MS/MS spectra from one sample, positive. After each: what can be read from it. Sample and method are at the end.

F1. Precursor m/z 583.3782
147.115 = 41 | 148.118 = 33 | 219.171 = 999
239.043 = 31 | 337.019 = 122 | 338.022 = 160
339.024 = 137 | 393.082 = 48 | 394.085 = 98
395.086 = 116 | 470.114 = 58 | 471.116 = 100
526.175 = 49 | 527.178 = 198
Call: No annotation. Observed at 1443 s.

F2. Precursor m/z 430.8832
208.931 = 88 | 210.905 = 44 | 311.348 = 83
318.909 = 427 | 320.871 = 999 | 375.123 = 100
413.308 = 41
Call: Likely inorganic or metal-containing ion. This scan alone may not settle the call. Estimated probability 0.78. Observed at 1079 s.

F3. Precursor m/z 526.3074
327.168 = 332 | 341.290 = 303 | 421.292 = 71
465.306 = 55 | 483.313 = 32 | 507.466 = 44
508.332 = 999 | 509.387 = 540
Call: Tentative composition C33H40N3O3+. This scan alone may not settle the call. Much of the strong signal is not assigned to this ion. Observed at 1216 s.

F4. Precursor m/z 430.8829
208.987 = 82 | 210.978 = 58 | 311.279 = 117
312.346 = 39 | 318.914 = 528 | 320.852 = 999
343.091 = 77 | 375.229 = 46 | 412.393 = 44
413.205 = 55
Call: Likely inorganic or metal-containing ion. This scan alone may not settle the call. Estimated probability 0.76. Observed at 1151 s.

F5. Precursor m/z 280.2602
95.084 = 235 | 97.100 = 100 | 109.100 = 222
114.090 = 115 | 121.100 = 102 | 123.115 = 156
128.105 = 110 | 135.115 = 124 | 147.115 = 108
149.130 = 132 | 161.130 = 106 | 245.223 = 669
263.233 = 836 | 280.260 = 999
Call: Mass differences fit NH3 to 263.233, H2O + NH3 to 245.223. Observed at 1324 s.

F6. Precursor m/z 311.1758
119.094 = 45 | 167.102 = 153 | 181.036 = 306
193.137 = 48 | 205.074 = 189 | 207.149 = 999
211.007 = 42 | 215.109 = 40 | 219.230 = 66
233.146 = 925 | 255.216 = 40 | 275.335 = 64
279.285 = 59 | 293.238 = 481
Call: Tentative composition C19H23N2O2+. Much of the strong signal is not assigned to this ion. Observed at 998 s.

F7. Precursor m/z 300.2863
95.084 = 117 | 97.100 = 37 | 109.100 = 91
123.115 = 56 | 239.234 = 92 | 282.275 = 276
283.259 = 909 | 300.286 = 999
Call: Mass differences fit NH3 to 283.259, H2O to 282.275. Observed at 1377 s.

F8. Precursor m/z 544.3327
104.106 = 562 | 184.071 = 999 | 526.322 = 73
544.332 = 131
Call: No annotation. Observed at 1014 s.

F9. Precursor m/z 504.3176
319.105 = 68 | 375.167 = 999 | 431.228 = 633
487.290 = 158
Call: Mass differences fit NH3 to 487.290. Observed at 906 s.

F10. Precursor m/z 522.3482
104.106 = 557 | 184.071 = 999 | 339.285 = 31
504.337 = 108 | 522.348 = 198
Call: Mass differences fit H2O to 504.337. Observed at 1227 s.

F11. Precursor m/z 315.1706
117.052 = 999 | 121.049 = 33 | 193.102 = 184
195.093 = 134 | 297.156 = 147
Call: Tentative composition C18H23N2O3+. Much of the strong signal is not assigned to this ion. Observed at 1039 s.

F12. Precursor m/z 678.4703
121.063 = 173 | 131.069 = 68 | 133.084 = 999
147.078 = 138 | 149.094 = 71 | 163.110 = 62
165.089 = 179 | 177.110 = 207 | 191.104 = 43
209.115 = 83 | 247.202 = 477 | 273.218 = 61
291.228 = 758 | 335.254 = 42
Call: Tentative composition C35H69NO9P+. This spectrum alone may not be enough to confirm it. Much of the strong signal is not assigned to this ion. Observed at 975 s.

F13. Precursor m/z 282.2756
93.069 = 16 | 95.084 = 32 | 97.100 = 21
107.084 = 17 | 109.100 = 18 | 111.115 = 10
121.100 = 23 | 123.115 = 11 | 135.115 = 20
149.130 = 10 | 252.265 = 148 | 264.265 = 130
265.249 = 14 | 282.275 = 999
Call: Mass differences fit H2O to 264.265, CH2O to 252.265. Observed at 1208 s.

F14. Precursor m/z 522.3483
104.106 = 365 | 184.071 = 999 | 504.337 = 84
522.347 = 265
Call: No annotation. Observed at 1352 s.

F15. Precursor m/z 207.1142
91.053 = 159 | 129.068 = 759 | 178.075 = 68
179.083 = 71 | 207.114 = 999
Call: Mass differences fit C6H6 to 129.068. Ranked ion formulas (unconfirmed): C14H16Na+ 0.11. Observed at 1053 s.

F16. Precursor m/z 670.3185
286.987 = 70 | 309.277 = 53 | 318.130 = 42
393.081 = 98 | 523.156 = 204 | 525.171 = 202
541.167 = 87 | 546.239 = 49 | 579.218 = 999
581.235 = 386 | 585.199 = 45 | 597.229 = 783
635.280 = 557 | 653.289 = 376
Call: Mass differences fit NH3 to 653.289, H2O + NH3 to 635.280. Observed at 1009 s.

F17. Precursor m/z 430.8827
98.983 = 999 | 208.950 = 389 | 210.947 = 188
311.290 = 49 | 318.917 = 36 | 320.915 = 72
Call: Likely inorganic or metal-containing ion. Estimated probability 0.80. Observed at 1365 s.

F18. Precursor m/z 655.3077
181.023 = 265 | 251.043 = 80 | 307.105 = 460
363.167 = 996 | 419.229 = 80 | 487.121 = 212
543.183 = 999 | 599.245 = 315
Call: Mass differences fit C4H8 to 599.245. Ranked ion formulas (unconfirmed): C31H47N2O13+ 0.12. Observed at 1163 s.

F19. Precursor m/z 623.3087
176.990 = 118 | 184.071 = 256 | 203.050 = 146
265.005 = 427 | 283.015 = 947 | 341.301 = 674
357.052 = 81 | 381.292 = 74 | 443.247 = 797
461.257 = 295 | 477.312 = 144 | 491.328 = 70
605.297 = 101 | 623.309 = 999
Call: Mass differences fit H2O to 605.297, C6H10O5 to 461.257, C6H12O6 to 443.247. Observed at 1198 s.

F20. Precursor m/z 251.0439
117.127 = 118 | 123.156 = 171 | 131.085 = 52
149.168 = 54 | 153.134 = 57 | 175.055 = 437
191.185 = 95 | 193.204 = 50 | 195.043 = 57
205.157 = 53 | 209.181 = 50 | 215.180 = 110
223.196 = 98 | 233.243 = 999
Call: Unknown. Observed at 1377 s.

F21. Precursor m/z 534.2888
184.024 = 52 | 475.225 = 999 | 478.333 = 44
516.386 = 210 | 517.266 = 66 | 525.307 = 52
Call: Unknown. Observed at 1170 s.

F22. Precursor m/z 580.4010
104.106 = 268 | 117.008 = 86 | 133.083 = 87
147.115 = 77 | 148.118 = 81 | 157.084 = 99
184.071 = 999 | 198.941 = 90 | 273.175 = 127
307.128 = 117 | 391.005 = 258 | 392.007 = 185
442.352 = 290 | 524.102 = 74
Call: Tentative composition C29H59NO8P+. This scan alone may not settle the call. Observed at 1211 s.

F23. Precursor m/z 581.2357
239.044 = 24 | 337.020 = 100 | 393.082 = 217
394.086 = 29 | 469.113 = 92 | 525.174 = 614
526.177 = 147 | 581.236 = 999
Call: Mass differences fit C4H8 to 525.174. Ranked ion formulas (unconfirmed): C27H37N2O12+ 0.08. Observed at 1393 s.

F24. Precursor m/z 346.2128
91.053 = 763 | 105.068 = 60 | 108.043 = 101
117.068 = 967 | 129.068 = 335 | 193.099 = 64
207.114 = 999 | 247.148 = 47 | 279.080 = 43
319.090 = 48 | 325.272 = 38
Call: Tentative composition C19H28N3O3+. Observed at 976 s.

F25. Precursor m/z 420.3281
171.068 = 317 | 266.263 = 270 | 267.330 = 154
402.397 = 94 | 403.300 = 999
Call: Mass differences fit NH3 to 403.300. Ranked ion formulas (unconfirmed): C29H42NO+ 0.60. The first would be C29H41NO as [M+H]+. Observed at 1327 s.

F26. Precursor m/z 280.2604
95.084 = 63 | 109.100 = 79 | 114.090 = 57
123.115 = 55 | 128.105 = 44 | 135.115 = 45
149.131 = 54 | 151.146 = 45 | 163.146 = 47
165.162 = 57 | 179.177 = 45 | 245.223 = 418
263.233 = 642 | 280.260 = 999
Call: Mass differences fit NH3 to 263.233, H2O + NH3 to 245.223. Observed at 1258 s.

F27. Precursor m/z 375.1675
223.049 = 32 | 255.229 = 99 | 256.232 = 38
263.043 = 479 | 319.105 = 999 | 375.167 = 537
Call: Mass differences fit C4H8 to 319.105. Ranked ion formulas (unconfirmed): C16H28N2O6P+ 0.28. Observed at 1015 s.

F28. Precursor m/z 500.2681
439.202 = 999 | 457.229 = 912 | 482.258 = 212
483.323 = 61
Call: Mass differences fit H2O to 482.258. Ranked ion formulas (unconfirmed): C34H34N3O+ 0.22. Observed at 1070 s.

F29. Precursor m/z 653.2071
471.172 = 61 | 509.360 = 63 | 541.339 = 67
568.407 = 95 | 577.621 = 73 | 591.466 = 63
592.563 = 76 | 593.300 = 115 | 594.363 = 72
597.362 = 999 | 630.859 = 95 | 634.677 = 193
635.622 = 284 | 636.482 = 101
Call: Tentative composition C30H37O16+. Much of the strong signal is not assigned to this ion. Observed at 923 s.

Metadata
Species: Homo sapiens
Instrument: LTQ Orbitrap Velos
Preparation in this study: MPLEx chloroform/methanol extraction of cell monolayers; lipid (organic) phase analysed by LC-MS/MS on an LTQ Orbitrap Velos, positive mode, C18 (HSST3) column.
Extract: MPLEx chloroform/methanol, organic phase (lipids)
Strain: Calu-3
Time: 7 h
Treatment: pandemic H1N1 influenza virus (Cal04)
Material: cultured lung cells, lipid extract
Method: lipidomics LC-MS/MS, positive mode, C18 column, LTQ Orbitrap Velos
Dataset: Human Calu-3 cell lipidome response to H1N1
Tags: omics, lipidomics, H7N9
